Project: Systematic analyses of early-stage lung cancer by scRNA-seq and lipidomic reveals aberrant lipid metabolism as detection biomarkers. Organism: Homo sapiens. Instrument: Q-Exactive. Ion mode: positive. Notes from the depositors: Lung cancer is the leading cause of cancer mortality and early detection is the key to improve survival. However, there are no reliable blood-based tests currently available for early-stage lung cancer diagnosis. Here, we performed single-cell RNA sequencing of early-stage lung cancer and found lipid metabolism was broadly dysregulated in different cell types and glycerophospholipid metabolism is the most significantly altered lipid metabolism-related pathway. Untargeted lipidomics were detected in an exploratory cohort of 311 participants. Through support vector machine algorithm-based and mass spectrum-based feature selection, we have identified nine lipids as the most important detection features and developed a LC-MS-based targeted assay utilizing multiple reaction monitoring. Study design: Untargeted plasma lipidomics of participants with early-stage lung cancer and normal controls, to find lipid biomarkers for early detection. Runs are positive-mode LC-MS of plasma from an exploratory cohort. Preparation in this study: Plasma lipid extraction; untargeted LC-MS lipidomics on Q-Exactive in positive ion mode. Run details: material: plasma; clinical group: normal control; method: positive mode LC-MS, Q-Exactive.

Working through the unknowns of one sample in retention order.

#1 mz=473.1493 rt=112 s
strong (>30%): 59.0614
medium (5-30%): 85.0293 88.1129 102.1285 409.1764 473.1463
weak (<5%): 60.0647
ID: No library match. Formula: undetermined. By mass alone: 102.1285 C6H16N+, 88.1129 C5H14N+, 85.0293 C4H5O2+, 59.0614 C2H7N2+.

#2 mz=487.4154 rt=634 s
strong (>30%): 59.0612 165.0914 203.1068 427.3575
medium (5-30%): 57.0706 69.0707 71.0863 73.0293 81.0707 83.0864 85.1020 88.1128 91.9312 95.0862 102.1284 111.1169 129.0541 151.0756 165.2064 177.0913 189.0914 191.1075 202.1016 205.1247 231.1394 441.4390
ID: Best ion formula, uncertain: C32H55O3+.
Peaks: 57.0706 C4H9+; 69.0707 C5H9+; 71.0863 C5H11+; 73.0293 C3H5O2+; 81.0707 C6H9+; 83.0864 C6H11+; 85.1020 C6H13+; 95.0862 C7H11+; 111.1169 C8H15+; 151.0756 C9H11O2+; 165.0914 C10H13O2+; 177.0913 C11H13O2+; 189.0914 C12H13O2+; 191.1075 C12H15O2+; 203.1068 C13H15O2+; 205.1247 C13H17O2+; 231.1394 C15H19O2+; 427.3575 C29H47O2+ (C3H8O lost)
Ranked candidates for C32H54O3 [M+H]+: Cc1c(C)c2c(c(C)c1O)CC(CC1CO1)C(C)(CCCC(C)CCCC(C)CCCC(C)C)O2 0.06; Cc1c(C)c2c(c(C)c1OCC1CO1)CCC(C)(CCCC(C)CCCC(C)CCCC(C)C)O2 0.05; C=CCOCc1c(O)c(C)c(C)c2c1CCC(C)(CCCC(C)CCCC(C)CCCC(C)C)O2 0.04; Cc1c(C)c2c(c(C)c1O)CC(C1(C)CO1)C(C)(CCCC(C)CCCC(C)CCCC(C)C)O2 0.03; not listed 0.82

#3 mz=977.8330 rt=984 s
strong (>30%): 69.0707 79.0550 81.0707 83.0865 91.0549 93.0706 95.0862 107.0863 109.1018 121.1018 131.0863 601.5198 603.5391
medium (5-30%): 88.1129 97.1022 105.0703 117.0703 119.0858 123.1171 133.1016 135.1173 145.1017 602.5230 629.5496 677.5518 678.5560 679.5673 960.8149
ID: Best ion formula, uncertain: C63H110NO6+. What was isolated is the M+1 isotope of that ion.

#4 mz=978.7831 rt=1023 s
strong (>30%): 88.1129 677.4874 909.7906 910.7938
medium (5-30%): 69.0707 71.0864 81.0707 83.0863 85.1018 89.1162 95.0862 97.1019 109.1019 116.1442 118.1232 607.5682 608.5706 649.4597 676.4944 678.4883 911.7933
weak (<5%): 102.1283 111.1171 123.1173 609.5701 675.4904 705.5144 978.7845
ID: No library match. Formula: undetermined. By mass alone: 118.1232 C6H16NO+, 116.1442 C7H18N+, 109.1019 C8H13+, 97.1019 C7H13+, 95.0862 C7H11+, 88.1129 C5H14N+, 85.1018 C6H13+, 83.0863 C6H11+, 81.0707 C6H9+, 71.0864 C5H11+, 69.0707 C5H9+.

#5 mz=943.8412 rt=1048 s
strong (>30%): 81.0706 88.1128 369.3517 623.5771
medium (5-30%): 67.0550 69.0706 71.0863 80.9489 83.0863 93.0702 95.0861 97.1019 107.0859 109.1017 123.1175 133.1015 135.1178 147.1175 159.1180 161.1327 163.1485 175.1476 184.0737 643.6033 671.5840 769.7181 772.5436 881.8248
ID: Best ion formula, uncertain: C59H111N2O6+. Another ion of the same compound would help confirm this.
Peaks: 67.0550 C5H7+; 69.0706 C5H9+; 71.0863 C5H11+; 81.0706 C6H9+; 83.0863 C6H11+; 88.1128 C5H14N+; 93.0702 C7H9+; 95.0861 C7H11+; 97.1019 C7H13+; 107.0859 C8H11+; 109.1017 C8H13+; 123.1175 C9H15+; 133.1015 C10H13+; 135.1178 C10H15+; 147.1175 C11H15+; 159.1180 C12H15+; 161.1327 C12H17+; 163.1485 C12H19+; 769.7181 C50H93N2O3+ (C9H18O3 lost)

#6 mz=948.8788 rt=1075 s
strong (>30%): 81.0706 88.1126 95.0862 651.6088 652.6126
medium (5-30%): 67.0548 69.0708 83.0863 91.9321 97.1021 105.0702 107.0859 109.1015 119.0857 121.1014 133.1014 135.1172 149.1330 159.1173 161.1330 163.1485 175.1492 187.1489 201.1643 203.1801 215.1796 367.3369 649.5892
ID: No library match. Formula: undetermined. By mass alone: 149.1330 C11H17+, 109.1015 C8H13+, 107.0859 C8H11+, 105.0702 C8H9+, 97.1021 C7H13+, 95.0862 C7H11+, 88.1126 C5H14N+, 83.0863 C6H11+, 81.0706 C6H9+, 69.0708 C5H9+, 67.0548 C5H7+.

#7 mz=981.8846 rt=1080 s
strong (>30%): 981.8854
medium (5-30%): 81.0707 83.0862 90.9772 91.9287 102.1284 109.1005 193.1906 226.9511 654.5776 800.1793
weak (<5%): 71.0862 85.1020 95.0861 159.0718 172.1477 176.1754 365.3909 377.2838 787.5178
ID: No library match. Formula: undetermined. By mass alone: 102.1284 C6H16N+, 95.0861 C7H11+, 85.1020 C6H13+, 83.0862 C6H11+, 81.0707 C6H9+, 71.0862 C5H11+.

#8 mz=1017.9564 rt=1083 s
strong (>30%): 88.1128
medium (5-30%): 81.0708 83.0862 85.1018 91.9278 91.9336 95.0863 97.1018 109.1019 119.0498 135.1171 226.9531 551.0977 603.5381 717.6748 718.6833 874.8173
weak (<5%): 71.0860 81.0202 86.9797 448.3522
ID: Ion formula C65H126NO6+; adduct and structure open. Likely class: Glycerolipids. What was isolated is the M+1 isotope of that ion.
